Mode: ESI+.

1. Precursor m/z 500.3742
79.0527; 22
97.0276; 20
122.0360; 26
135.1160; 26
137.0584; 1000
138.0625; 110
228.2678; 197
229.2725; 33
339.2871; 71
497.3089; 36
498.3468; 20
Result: Candidate ion formulas, none certain: C31H50NO4+ (score 0.46, explains 69%). It comes off at 7.5 min.

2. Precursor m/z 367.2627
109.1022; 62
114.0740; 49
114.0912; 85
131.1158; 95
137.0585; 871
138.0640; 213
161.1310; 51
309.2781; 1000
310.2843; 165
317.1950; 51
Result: Fragments with one fitting formula: 161.1310 C12H17+, 114.0912 C6H12NO+. It comes off at 7.9 min.

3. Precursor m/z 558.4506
105.0669; 39
107.0839; 85
109.1009; 141 C8H13+
119.0848; 107 C9H11+
121.0981; 64
130.0830; 60
131.0833; 188
133.0997; 265 C10H13+
134.1055; 54
137.0596; 68 C8H9O2+
145.1001; 1000 C11H13+
146.1027; 101
159.1166; 257 C12H15+
160.1185; 51
161.0967; 36
173.1298; 102
174.1356; 35
177.0545; 49 C10H9O3+
199.1484; 32
201.1622; 936 C15H21+
202.1663; 214
558.4453; 42 C35H60NO4+ precursor
Result: C35H60NO4+; most likely C35H56O4 as [M+NH4]+. No structure assigned. (p = 0.84). It comes off at 9.1 min.
Candidates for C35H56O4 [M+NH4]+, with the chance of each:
  Chermebilaene A, C=C(C)C1C(OC(C)=O)CC(C)C12CC=C(C)C(OC(=O)CCCCCCCC=CCC=CCCCCC)C2 (0.15)
  something else (0.85)

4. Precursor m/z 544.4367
109.1013; 46 C8H13+
116.0701; 195 C5H10NO2+
121.0986; 51
131.0857; 82 C10H11+
133.1012; 162 C10H13+
137.0586; 712 C8H9O2+
138.0608; 84
145.1011; 119 C11H13+
149.0966; 46
151.1158; 91
159.1141; 71
165.0907; 1000 C10H13O2+
166.0930; 149
168.1402; 195
177.0537; 40 C10H9O3+
201.1632; 141 C15H21+
205.1206; 56 C13H17O2+
217.1957; 88
235.2046; 100 C16H27O+
253.2174; 83
542.3790; 67
542.4455; 51
Result: Ion formula probably C34H58NO4+. (p = 0.84). It comes off at 9.5 min.

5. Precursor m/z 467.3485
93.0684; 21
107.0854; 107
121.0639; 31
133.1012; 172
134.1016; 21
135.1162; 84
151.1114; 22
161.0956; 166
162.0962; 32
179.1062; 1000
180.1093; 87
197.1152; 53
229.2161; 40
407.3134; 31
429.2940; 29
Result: Fragments with one fitting formula: 135.1162 C10H15+, 107.0854 C8H11+. Candidate ion formulas, none certain: C26H47N2O5+ (score 0.22, explains 65%). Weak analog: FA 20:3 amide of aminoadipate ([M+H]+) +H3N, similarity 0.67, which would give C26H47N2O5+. It comes off at 9.6 min.

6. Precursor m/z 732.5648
245.2230; 43
262.2525; 230 C18H32N+
263.2356; 91 C18H31O+
264.2390; 24
272.2577; 78 C16H34NO2+
280.2632; 337 C18H34NO+
281.2663; 66
298.2729; 208 C18H36NO2+
299.2766; 35
314.2690; 49
316.2854; 61
344.2777; 27
516.4764; 32
534.4868; 180 C34H64NO3+
535.4925; 84
552.4985; 1000
553.5022; 428
554.5073; 68
570.5100; 396
571.5126; 184
572.5135; 30
Result: Ion formula C40H78NO10+; adduct and structure open. Likely class: Sphingolipids. (p = 0.99). It comes off at 9.6 min.

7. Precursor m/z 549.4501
81.0700; 237 C6H9+
95.0840; 266 C7H11+
107.0852; 287 C8H11+
109.1011; 349 C8H13+
119.0837; 186
121.1006; 610 C9H13+
123.1166; 376 C9H15+
133.0994; 266
135.1163; 724 C10H15+
147.1163; 321 C11H15+
149.1312; 344 C11H17+
159.1154; 216 C12H15+
161.1311; 284 C12H17+
163.1475; 248 C12H19+
217.1930; 267 C16H25+
235.2060; 238
261.2212; 1000
262.2232; 184
495.4214; 511
496.4263; 268 C34H56O2+•
513.4299; 701
514.4343; 314
Result: Ion formula probably C34H61O5+. (p = 0.69). It comes off at 9.6 min.

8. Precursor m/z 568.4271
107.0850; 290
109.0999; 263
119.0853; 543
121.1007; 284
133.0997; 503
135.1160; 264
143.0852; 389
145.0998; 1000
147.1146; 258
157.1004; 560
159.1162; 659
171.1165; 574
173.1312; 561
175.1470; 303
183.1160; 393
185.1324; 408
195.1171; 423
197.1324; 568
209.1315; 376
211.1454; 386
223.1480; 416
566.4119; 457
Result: Fragments with one fitting formula: 173.1312 C13H17+, 171.1165 C13H15+, 159.1162 C12H15+, 157.1004 C12H13+, 145.0998 C11H13+, 143.0852 C11H11+, 135.1160 C10H15+, 121.1007 C9H13+, 119.0853 C9H11+, 107.0850 C8H11+. It comes off at 9.8 min.

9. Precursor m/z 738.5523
137.0583; 58 C8H9O2+
138.0621; 6
306.2071; 8
597.4825; 6
736.5411; 5
738.5490; 1000 C40H77NNaO9+ precursor
Result: Likely the lipid HexCer 34:1;O3 (C40H77NO9, [M+Na]+). Another ion of the same compound would help confirm this. (p = 0.85). It comes off at 10.1 min.

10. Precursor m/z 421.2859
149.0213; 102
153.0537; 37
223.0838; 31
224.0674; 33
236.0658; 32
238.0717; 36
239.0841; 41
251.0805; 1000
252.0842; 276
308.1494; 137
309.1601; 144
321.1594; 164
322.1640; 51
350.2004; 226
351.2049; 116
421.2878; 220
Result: Candidate ion formulas, none certain: C27H37N2O2+ (score 0.12, explains 45%). It comes off at 10.2 min.

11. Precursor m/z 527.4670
81.0696; 199 C6H9+
85.1005; 251 C6H13+
95.0840; 579
97.1013; 282 C7H13+
109.1002; 554 C8H13+
111.1154; 160 C8H15+
121.0990; 240
123.1158; 383 C9H15+
133.0997; 171 C10H13+
135.1165; 368 C10H15+
137.1329; 280
147.1152; 302 C11H15+
151.1460; 156
217.1949; 626 C16H25+
221.2274; 171
235.2055; 619
236.2087; 160
239.2362; 1000 C16H31O+
240.2387; 199
253.2154; 407 C16H29O2+
257.2495; 225
491.4484; 310
Result: C32H63O5+; most likely C32H62O5 as [M+H]+. No structure assigned. (p = 0.74). It comes off at 10.3 min.

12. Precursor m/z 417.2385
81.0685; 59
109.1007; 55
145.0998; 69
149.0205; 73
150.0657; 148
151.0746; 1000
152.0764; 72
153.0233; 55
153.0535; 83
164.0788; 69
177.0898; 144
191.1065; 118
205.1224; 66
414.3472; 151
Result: Fragments with one fitting formula: 153.0535 C8H9O3+, 145.0998 C11H13+, 109.1007 C8H13+. It comes off at 10.5 min.

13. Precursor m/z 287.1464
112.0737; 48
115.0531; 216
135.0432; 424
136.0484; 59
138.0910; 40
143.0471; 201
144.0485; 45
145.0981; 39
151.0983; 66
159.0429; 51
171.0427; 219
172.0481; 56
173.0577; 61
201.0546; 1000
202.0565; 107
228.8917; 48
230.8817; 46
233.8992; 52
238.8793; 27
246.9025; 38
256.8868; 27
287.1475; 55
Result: Ion formula probably C17H20NO3+. The selected precursor is its M+1 isotope peak. It comes off at 10.8 min.

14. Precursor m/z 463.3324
239.0806; 210 C14H11N2O2+
240.0829; 34
251.0807; 1000 C15H11N2O2+
252.0861; 265
253.0919; 36
334.1772; 23
350.1982; 360 C22H26N2O2+•
351.2049; 577 C22H27N2O2+
352.2099; 160
353.2120; 25
363.2055; 147 C23H27N2O2+
364.2125; 24
463.3308; 389 C30H43N2O2+ precursor
Result: Tentatively 1,4-bis(octylamino)anthracene-9,10-dione, CCCCCCCCNc1ccc(NCCCCCCCC)c2c1C(=O)c1ccccc1C2=O or a related isomer (C30H42N2O2, [M+H]+). Likely class: Anthracenes. (p = 0.52). It comes off at 10.8 min.
Candidates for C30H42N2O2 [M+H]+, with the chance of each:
  1,4-bis(octylamino)anthracene-9,10-dione, CCCCCCCCNc1ccc(NCCCCCCCC)c2c1C(=O)c1ccccc1C2=O (0.26)
  1,4-bis(2-ethylhexylamino)anthracene-9,10-dione, CCCCC(CC)CNc1ccc(NCC(CC)CCCC)c2c1C(=O)c1ccccc1C2=O (0.26)
  something else (0.48)

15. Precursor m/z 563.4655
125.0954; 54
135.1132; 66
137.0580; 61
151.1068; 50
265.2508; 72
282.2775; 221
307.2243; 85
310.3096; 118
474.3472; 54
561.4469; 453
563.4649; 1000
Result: Fragments with one fitting formula: 151.1068 C5H15N2O3+, 125.0954 C8H13O+. It comes off at 11.0 min.

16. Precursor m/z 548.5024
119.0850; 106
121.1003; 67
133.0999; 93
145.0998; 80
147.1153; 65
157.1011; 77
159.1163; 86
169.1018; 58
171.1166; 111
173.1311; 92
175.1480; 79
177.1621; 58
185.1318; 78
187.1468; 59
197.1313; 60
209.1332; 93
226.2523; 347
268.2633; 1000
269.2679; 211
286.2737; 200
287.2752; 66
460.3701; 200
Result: Fragments with one fitting formula: 173.1311 C13H17+, 171.1166 C13H15+, 159.1163 C12H15+, 145.0998 C11H13+, 133.0999 C10H13+, 121.1003 C9H13+, 119.0850 C9H11+. It comes off at 11.2 min.

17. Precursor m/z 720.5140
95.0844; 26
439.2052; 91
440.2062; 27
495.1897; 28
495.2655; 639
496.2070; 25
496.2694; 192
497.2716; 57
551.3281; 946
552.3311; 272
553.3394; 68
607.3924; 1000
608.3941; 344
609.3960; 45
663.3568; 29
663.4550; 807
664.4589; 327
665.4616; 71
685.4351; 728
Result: Candidate ion formulas, none certain: C36H76NNaO9P+ (score 0.34, explains 59%). It comes off at 11.8 min.

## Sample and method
Source given for the study: food metagenome
Acquired on: maXis
Extract: ethanol-water
Method: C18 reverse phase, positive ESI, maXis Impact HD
Material: food
Study: GFOP - Food - Plate1-26;28
